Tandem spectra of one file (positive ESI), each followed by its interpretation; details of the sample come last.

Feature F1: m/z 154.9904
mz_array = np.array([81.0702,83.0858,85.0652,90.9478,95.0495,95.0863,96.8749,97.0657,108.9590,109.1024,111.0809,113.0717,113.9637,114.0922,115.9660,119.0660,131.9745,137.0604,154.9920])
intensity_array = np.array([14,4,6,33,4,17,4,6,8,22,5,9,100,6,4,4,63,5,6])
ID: Reads as iron adduct ion (FeC4H7N2O+). (p = 0.92). It comes off at 404 s.

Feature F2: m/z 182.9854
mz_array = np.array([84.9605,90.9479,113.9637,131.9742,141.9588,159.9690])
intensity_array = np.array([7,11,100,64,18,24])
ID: Likely inorganic or metal-containing ion. (p = 0.80). It comes off at 404 s.

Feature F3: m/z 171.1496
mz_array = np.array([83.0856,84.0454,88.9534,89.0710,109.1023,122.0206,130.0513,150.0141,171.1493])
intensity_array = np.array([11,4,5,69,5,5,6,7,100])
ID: Main product ions: 109.1023 C8H13+, 89.0710 C3H9N2O+, 84.0454 C4H6NO+, 83.0856 C6H11+. Likely formula C9H18N2O ([M+H]+, ion C9H19N2O+). (p = 0.78). It comes off at 404 s.

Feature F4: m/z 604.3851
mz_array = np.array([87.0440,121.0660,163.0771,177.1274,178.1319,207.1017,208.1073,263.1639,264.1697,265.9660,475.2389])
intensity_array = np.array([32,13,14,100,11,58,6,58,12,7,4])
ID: Main product ions: 263.1639 C16H23O3+, 207.1017 C12H15O3+, 177.1274 C12H17O+, 87.0440 C4H7O2+. [M+NH4]+ of C34H50O8, probably Cc1cc(CCC(=O)OCCOCCOCCOC(=O)CCc2cc(C)c(O)c(C(C)(C)C)c2)cc(C(C)(C)C)c1O. Likely class: Benzene and substituted derivatives. (p = 0.85). It comes off at 405 s.
Chance of each structure for C34H50O8 [M+NH4]+: Cc1cc(CCC(=O)OCCOCCOCCOC(=O)CCc2cc(C)c(O)c(C(C)(C)C)c2)cc(C(C)(C)C)c1O 0.85; none of these 0.15

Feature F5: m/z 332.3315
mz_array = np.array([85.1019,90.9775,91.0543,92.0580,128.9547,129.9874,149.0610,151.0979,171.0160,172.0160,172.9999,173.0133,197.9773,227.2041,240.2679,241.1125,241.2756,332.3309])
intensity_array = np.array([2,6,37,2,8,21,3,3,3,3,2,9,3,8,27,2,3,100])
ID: Fragments: 240.2679 C16H34N+, 91.0543 C7H7+, 85.1019 C6H13+. Likely Benzyl-dimethyl-tetradecylammonium, CCCCCCCCCCCCCC[N+](C)(C)Cc1ccccc1 or a close isomer (C23H42N, [M]+). Likely class: Benzene and substituted derivatives. (p = 0.88). It comes off at 406 s.
Chance of each structure for C23H42N [M]+: Benzyl-dimethyl-tetradecylammonium, CCCCCCCCCCCCCC[N+](C)(C)Cc1ccccc1 0.88; none of these 0.12

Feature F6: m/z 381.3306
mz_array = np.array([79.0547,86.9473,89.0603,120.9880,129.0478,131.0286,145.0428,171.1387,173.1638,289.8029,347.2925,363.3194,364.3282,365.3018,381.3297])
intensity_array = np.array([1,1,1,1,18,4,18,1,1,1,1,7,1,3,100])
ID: Neutral losses: H2O to 363.3194. Fragments with one fitting formula: 89.0603 C4H9O2+. No formula scored well. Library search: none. It comes off at 407 s.

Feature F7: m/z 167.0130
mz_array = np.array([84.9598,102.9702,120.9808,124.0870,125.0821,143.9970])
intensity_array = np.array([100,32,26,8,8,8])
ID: Likely inorganic or metal-containing ion. (p = 0.80). It comes off at 407 s.

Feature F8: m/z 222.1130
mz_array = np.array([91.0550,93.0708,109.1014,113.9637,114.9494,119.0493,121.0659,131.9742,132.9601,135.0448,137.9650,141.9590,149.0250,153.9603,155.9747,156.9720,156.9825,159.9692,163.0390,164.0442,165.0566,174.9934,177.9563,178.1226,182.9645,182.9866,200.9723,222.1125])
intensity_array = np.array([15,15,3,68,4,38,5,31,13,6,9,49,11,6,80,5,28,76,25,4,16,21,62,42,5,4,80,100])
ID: Neutral losses: CO2 to 178.1226, C3H9N to 163.0390, C5H7NO3 to 93.0708. Ion formula probably C12H16NO3+. The call may need more than this one scan. Much of the strong signal is not assigned to this ion. It comes off at 408 s.

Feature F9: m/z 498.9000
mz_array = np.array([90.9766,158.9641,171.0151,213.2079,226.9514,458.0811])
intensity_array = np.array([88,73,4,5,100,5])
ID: Reads as salt cluster ion (C7H3O10F6Na6+). (p = 0.96). It comes off at 408 s.

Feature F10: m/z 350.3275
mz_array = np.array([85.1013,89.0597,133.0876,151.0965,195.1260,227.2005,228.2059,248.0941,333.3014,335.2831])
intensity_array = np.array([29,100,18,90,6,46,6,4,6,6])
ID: Peaks explained: 333.3014 C19H41O4+, 151.0965 C6H15O4+, 85.1013 C6H13+. Tentatively 2-[2-(2-tridecoxyethoxy)ethoxy]ethanol, CCCCCCCCCCCCCOCCOCCOCCO or a related isomer (C19H40O4, [M+NH4]+). Likely class: Organooxygen compounds. (p = 0.64). It comes off at 409 s.
Chance of each structure for C19H40O4 [M+NH4]+: 2-[2-(2-tridecoxyethoxy)ethoxy]ethanol, CCCCCCCCCCCCCOCCOCCOCCO 0.64; none of these 0.36

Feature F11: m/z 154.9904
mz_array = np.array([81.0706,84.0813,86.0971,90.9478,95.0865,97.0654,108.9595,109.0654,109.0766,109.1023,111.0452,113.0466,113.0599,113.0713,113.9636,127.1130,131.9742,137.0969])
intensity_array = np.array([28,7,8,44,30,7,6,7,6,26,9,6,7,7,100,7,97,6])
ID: Reads as iron adduct ion (FeC4H7N2O+). (p = 0.92). It comes off at 409 s.

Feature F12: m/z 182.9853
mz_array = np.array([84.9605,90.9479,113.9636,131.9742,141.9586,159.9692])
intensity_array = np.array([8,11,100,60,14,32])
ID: Likely inorganic or metal-containing ion. (p = 0.80). It comes off at 410 s.

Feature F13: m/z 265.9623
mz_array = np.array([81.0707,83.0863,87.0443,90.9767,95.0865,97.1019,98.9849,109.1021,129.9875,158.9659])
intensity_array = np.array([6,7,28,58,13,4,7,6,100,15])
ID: Likely inorganic or metal-containing ion. (p = 0.80). It comes off at 410 s.

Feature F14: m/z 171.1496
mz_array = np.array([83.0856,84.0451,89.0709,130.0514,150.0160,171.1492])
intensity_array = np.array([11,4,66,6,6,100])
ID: Likely formula C9H18N2O ([M+H]+, ion C9H19N2O+). (p = 0.79). It comes off at 411 s.

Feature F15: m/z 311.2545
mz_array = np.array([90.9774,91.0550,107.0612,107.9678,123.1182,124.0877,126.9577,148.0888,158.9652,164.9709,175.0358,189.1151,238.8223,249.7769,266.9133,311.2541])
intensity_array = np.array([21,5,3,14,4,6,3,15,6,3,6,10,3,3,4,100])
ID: Ion formula probably C17H36NaO3+. Another ion of the same compound would help confirm this. It comes off at 411 s.

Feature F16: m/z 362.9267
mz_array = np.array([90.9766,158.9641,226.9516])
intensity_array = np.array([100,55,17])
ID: Reads as salt cluster ion (C5H5O10Na6+). (p = 0.94). It comes off at 412 s.

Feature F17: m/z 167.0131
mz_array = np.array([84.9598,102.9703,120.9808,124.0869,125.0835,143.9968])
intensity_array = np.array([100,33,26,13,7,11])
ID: Likely inorganic or metal-containing ion. (p = 0.80). It comes off at 413 s.

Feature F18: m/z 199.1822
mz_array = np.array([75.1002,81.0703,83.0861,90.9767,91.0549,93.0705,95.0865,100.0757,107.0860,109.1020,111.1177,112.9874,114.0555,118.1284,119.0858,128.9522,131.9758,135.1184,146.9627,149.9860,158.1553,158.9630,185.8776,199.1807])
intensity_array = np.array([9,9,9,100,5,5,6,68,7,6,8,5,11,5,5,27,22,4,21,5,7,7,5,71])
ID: Ion formula probably C11H23N2O+. The call may need more than this one scan. Much of the strong signal is not assigned to this ion. It comes off at 414 s.

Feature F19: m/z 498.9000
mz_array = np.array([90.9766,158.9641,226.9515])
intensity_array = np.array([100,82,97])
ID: Reads as salt cluster ion (C7H3O10F6Na6+). (p = 0.96). It comes off at 414 s.

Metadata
Instrument: Q Exactive
Sample metadata: run type: blank
Project: hair follicles propimycin detection
